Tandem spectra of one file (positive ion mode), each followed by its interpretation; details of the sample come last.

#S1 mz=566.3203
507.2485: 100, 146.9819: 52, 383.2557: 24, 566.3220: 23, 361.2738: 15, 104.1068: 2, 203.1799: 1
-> Likely the lipid LPC 20:4 (C28H50NO7P, [M+Na]+). Retention 391 s.
Fragment ions: 146.9819: C2H5NaO4P+ | 361.2738: C23H37O3+ | 507.2485: C25H41NaO7P+ (C3H9N lost) | 566.3220: C28H50NNaO7P+ (precursor)

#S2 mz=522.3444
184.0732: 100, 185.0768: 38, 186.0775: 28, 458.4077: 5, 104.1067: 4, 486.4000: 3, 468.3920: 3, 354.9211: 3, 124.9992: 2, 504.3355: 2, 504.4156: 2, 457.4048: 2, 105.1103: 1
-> Tentative composition C26H51NO7P+. What was isolated is the M+2 isotope of that ion. Retention 398 s.

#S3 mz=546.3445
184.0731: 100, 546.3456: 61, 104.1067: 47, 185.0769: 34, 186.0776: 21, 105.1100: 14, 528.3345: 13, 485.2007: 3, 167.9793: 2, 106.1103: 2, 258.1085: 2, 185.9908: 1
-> Neutral losses: H2O to 528.3345. Small ions: 104.1067 C5H14NO+. Commonly read as 104.1067 (choline), though other structures fit. Retention 401 s.

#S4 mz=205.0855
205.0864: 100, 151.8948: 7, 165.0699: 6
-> Tentative composition C12H13O3+. This scan alone may not settle the call. Retention 404 s.

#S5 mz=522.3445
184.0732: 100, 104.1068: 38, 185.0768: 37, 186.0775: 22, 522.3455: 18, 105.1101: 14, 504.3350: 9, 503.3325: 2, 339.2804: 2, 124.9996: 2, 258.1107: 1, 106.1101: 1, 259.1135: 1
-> A weak lead: LPC 18:2, C26H50NO7P, [M+H]+. What was isolated is the M+2 isotope of that ion. Retention 407 s.

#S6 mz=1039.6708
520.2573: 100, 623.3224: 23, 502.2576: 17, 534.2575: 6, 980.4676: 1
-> Tentative composition C52H101N2O14P2+. This scan alone may not settle the call. Much of the strong signal is not assigned to this ion. Retention 409 s.

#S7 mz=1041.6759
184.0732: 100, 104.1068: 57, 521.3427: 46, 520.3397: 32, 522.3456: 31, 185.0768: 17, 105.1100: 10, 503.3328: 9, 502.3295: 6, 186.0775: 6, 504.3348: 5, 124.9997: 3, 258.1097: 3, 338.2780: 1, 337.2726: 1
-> Tentative composition C52H101N2O14P2+. What was isolated is the M+2 isotope of that ion. Retention 412 s.

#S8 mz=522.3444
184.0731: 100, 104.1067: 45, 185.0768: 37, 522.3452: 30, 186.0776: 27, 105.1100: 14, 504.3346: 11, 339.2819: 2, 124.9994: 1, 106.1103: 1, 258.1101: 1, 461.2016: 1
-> A weak lead: LPC 18:2, C26H50NO7P, [M+H]+. What was isolated is the M+2 isotope of that ion. Retention 417 s.

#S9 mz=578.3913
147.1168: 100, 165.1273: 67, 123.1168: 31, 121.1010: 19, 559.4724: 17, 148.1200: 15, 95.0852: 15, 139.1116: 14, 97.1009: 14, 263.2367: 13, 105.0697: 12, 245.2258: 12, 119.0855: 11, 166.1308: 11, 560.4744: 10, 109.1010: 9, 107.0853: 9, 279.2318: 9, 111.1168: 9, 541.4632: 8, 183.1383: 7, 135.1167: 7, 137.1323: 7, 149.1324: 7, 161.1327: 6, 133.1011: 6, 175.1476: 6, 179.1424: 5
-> Small ions: 165.1273 C11H17O+, 161.1327 C12H17+, 149.1324 C11H17+, 147.1168 C11H15+, 139.1116 C9H15O+, 137.1323 C10H17+, 135.1167 C10H15+, 133.1011 C10H13+, 123.1168 C9H15+, 121.1010 C9H13+, 119.0855 C9H11+, 111.1168 C8H15+, 109.1010 C8H13+, 107.0853 C8H11+, 105.0697 C8H9+, 97.1009 C7H13+, 95.0852 C7H11+. Retention 420 s.

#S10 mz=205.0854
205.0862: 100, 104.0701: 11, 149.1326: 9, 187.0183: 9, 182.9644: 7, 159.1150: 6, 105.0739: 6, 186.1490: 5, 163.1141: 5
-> Tentative composition C12H13O3+. This scan alone may not settle the call. Retention 422 s.

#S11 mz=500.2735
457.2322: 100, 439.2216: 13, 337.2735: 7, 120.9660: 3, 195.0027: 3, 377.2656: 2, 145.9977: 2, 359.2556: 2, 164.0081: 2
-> A weak lead: LPE 18:2, C23H44NO7P, [M+Na]+. Retention 423 s.
Fragment ions: 337.2735: C21H37O3+ | 439.2216: C21H37NaO6P+ (C2H7NO lost) | 457.2322: C21H39NaO7P+ (C2H5N lost)

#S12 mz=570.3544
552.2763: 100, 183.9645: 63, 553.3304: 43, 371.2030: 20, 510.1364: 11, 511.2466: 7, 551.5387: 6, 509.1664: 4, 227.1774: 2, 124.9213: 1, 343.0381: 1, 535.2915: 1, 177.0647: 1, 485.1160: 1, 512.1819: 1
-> Tentative composition C30H53NO7P+. This scan alone may not settle the call. Retention 424 s.

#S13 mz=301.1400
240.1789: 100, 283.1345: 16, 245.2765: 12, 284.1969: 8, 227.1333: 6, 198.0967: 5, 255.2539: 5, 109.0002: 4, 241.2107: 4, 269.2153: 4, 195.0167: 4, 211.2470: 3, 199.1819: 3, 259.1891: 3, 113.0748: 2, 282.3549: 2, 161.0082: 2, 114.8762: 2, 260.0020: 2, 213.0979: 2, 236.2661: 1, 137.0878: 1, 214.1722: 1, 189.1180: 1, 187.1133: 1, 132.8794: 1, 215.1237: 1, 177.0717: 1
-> The ion is C16H22NaO4+. Another ion of the same compound would help confirm this. Much of the strong signal is not assigned to this ion. Retention 430 s.

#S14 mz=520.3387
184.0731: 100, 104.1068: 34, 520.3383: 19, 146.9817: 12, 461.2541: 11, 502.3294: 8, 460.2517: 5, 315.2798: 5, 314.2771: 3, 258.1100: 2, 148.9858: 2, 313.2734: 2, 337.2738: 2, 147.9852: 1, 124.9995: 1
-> A weak lead: LPC 18:2, C26H50NO7P, [M+H]+. Retention 433 s.
Fragment ions: 104.1068: C5H14NO+ | 184.0731: C5H15NO4P+ | 502.3294: C26H49NO6P+ (H2O lost) | 520.3383: C26H51NO7P+ (precursor)

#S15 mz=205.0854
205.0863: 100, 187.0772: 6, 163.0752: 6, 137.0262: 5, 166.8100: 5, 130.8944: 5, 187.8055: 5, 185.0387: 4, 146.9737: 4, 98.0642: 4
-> Tentative composition C12H13O3+. Retention 434 s.

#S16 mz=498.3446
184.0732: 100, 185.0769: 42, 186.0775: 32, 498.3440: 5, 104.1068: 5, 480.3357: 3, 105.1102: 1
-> Tentative composition C24H51NO7P+. Class: Glycerophospholipids. What was isolated is the M+2 isotope of that ion. Retention 435 s.

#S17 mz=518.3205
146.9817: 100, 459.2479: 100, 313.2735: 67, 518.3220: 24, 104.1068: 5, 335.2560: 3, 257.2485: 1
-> A weak lead: LPC 16:0, C24H50NO7P, [M+Na]+. Retention 441 s.
Fragment ions: 104.1068: C5H14NO+ | 146.9817: C2H5NaO4P+ | 313.2735: C19H37O3+ | 459.2479: C21H41NaO7P+ (C3H9N lost) | 518.3220: C24H50NNaO7P+ (precursor)

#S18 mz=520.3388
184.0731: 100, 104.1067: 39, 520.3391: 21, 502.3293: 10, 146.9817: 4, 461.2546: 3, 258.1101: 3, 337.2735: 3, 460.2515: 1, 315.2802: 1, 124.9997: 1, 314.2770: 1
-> C26H51NO7P+; most likely C26H50NO7P as [M+H]+. No structure assigned. Class: Glycerophospholipids. Retention 442 s.
Fragment ions: 104.1067: C5H14NO+ | 184.0731: C5H15NO4P+ | 502.3293: C26H49NO6P+ (H2O lost) | 520.3391: C26H51NO7P+ (precursor)

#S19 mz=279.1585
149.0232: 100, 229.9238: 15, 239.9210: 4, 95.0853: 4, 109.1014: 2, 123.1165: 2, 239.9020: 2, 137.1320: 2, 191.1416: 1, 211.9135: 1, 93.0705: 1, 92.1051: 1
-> C16H23O4+; most likely C16H22O4 as [M+H]+. No structure assigned. Class: Benzene and substituted derivatives. Retention 445 s.
Fragment ions: 149.0232: C8H5O3+
Ranked candidates for C16H22O4 [M+H]+: Dibutyl phthalate, CCCCOC(=O)c1ccccc1C(=O)OCCCC, p=0.30 | Diisobutyl phthalate, CC(C)COC(=O)c1ccccc1C(=O)OCC(C)C, p=0.08 | MEHP, CCCCC(CC)COC(=O)c1ccccc1C(=O)O, p=0.05 | Octyl hydrogen phthalate, CCCCCCCCOC(=O)c1ccccc1C(=O)O, p=0.05 | something else, p=0.52

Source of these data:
Sample origin: Homo sapiens
Acquired on: LTQ Velos ETD
Method: LC-MS/MS lipidomics positive mode
Clinical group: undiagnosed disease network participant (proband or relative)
Material: blood plasma
Study: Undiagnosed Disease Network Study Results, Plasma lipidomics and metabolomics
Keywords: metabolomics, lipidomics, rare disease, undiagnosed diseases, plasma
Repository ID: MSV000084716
